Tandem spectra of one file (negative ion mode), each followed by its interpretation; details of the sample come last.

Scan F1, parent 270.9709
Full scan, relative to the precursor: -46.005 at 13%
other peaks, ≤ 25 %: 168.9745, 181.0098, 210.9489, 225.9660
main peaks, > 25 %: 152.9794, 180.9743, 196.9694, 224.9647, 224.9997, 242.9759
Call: Likely inorganic or metal-containing ion. Retention 870 s. Collision energy 30.

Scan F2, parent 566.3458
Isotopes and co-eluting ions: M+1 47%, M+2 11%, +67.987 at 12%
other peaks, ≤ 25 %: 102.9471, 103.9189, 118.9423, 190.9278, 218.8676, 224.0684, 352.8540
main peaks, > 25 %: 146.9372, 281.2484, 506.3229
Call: Ion formula C27H53NO9P-; adduct and structure open. Retention 870 s. Collision energy 30.

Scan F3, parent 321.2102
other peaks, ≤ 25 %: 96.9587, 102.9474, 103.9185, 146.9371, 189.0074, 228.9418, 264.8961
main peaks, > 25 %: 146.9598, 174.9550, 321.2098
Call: Tentative composition C16H33O4S-. The call may need more than this one scan. Some main peaks are unassigned, so the spectrum may be mixed. The spectrum may be mixed. Retention 870 s. Collision energy 30.

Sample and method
Organism listed for the study: Reticulitermes speratus
Instrument: Q Exactive
Sample metadata: tissue: Soldier midgut content; organism: Reticulitermes speratus; isolate: SMC_MT552
